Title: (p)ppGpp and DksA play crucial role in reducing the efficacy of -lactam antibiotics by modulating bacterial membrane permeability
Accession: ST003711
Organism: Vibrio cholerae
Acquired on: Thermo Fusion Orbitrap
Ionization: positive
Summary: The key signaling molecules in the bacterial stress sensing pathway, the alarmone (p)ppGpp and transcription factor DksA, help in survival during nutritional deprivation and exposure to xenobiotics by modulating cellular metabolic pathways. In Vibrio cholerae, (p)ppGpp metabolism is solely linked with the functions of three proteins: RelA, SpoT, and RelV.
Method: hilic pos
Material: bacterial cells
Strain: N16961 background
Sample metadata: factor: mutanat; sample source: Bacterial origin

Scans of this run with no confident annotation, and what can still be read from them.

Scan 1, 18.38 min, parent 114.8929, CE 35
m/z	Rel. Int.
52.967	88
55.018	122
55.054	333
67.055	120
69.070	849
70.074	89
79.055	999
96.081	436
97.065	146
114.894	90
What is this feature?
Formula: undetermined. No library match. The spectrum may be mixed.

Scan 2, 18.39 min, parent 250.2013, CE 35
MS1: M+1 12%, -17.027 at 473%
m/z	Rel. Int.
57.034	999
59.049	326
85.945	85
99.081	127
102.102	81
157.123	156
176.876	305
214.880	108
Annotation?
Tentative composition C12H28NO4+.
Peak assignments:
m/z 57.034 C3H5O+
m/z 59.049 C3H7O+
m/z 99.081 C6H11O+
m/z 157.123 C9H17O2+
Possible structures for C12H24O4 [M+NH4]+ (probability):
C=CCOCC(C)OCC(C)OCC(C)O (0.31)
2-[2-(2-prop-2-enoxypropoxy)propoxy]propan-1-ol, C=CCOC(C)COC(C)COC(C)CO (0.05)
not listed (0.64)

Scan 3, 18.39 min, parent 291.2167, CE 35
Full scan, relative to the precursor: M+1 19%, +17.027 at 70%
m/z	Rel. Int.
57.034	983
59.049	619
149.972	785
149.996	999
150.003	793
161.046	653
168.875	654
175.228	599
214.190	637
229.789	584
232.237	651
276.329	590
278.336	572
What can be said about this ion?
Tentative composition C15H31O5+. A better scan would help confirm this. Some main peaks are unassigned, so the spectrum may be mixed.

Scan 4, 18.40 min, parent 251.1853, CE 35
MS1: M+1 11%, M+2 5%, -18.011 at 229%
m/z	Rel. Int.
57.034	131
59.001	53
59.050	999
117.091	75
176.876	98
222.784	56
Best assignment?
Tentatively Tetrapropylene glycol, CC(O)COC(C)COC(C)COC(C)CO (C12H26O5, [M+H]+).
Peak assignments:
m/z 57.034 C3H5O+
m/z 59.050 C3H7O+
m/z 117.091 C6H13O2+
Possible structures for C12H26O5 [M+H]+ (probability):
Tetrapropylene glycol, CC(O)COC(C)COC(C)COC(C)CO (0.53)
CC(O)COC(C)COCC(C)OCC(C)O (0.06)
1-[2-[2-(2-hydroxypropoxy)propoxy]propoxy]propan-2-ol, CC(O)COCC(C)OCC(C)OCC(C)O (0.05)
CC(O)COCC(C)OC(C)COCC(C)O (0.05)
3-[3-[3-(3-hydroxypropoxy)propoxy]propoxy]propan-1-ol, OCCCOCCCOCCCOCCCO (0.05)
not listed (0.26)

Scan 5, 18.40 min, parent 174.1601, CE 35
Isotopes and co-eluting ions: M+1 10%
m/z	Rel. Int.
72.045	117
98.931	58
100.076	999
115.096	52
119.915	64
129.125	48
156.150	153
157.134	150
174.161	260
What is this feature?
Tentatively N-[3-(3-aminopropylamino)propyl]acetamide, CC(=O)NCCCNCCCN (C8H19N3O, [M+H]+).
Peak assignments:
m/z 72.045 C3H6NO+
m/z 100.076 C5H10NO+
m/z 156.150 C8H18N3+
m/z 157.134 C8H17N2O+
m/z 174.161 C8H20N3O+ precursor
Possible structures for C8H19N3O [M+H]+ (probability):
N-[3-(3-aminopropylamino)propyl]acetamide, CC(=O)NCCCNCCCN (0.50)
not listed (0.50)

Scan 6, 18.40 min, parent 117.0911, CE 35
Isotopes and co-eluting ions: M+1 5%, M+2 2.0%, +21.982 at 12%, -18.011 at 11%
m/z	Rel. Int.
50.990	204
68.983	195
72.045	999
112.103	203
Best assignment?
Ion C6H13O2+, likely [M+H]+ of C6H12O2; structure open. Some main peaks are unassigned, so the spectrum may be mixed.

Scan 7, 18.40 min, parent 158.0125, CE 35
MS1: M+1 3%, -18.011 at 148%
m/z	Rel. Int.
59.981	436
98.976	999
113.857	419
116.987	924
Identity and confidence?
Reads as inorganic or metal-containing ion.

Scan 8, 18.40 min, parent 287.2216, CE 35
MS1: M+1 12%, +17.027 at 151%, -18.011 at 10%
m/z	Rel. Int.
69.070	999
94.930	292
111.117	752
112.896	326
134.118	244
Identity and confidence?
[M+H]+ of C16H30O4, probably 2,2,4-Trimethyl-1,3-pentadienol diisobutyrate, CC(C)C(=O)OCC(C)(C)C(OC(=O)C(C)C)C(C)C.
Peak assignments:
m/z 69.070 C5H9+
m/z 111.117 C8H15+
Possible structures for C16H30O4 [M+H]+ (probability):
2,2,4-Trimethyl-1,3-pentadienol diisobutyrate, CC(C)C(=O)OCC(C)(C)C(OC(=O)C(C)C)C(C)C (0.87)
not listed (0.13)

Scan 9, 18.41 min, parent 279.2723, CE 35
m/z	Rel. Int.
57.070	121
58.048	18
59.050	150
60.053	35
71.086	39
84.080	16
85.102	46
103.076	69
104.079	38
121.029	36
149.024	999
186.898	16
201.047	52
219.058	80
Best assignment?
The ion is C15H36NO3+. The selected precursor is its M+1 isotope peak. The spectrum may be mixed.

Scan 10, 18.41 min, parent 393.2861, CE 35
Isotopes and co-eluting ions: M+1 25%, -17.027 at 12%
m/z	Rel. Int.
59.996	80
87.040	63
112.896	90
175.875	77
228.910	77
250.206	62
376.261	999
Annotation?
Tentatively CC(C)(C)C(=O)Nc1cc(NC(=O)C(C)(C)C)cc(NC(=O)C(C)(C)C)c1 (C21H33N3O3, [M+NH4]+). A better scan would help confirm this.
Peak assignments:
m/z 376.261 C21H34N3O3+
Possible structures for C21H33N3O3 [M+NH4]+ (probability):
CC(C)(C)C(=O)Nc1cc(NC(=O)C(C)(C)C)cc(NC(=O)C(C)(C)C)c1 (0.56)
not listed (0.44)

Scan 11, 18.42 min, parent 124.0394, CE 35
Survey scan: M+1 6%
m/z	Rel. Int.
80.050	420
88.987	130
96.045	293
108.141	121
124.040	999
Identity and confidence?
Tentatively nicotinic acid, O=C(O)c1cccnc1 (C6H5NO2, [M+H]+).
Peak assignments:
m/z 80.050 C5H6N+
m/z 96.045 C5H6NO+
m/z 124.040 C6H6NO2+ precursor
Possible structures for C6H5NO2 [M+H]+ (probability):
nicotinic acid, O=C(O)c1cccnc1 (0.59)
Isonicotinic acid, O=C(O)c1ccncc1 (0.20)
not listed (0.21)

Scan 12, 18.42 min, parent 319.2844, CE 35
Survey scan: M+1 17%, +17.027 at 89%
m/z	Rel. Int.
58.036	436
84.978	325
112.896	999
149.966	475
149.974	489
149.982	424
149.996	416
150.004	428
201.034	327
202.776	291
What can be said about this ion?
Tentative composition C18H39O4+. Another ion of the same compound would help confirm this. Some main peaks are unassigned, so the spectrum may be mixed.

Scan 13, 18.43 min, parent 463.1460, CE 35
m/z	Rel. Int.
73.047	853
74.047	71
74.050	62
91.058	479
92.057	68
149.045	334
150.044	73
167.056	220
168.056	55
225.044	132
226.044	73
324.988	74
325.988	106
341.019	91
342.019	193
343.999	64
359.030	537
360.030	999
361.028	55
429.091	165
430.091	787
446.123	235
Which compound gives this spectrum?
Reads as siloxane background ion.

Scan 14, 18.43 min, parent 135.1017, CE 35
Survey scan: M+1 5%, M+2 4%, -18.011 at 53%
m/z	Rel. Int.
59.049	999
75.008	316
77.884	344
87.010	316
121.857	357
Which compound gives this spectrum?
Ion C6H15O3+, likely [M+H]+ of C6H14O3; structure open. Some main peaks are unassigned, so the spectrum may be mixed.

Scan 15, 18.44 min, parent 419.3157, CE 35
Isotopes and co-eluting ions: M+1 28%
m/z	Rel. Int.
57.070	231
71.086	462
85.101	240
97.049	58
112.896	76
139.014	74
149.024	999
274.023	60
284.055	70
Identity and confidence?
Tentative formulas, best first: C26H43O4+ (67% of fragment height). Assuming C26H43O4+: peaks explained: 149.024 C8H5O3+, 85.101 C6H13+, 71.086 C5H11+, 57.070 C4H9+. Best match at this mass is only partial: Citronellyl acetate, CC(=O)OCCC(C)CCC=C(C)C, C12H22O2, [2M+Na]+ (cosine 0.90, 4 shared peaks).
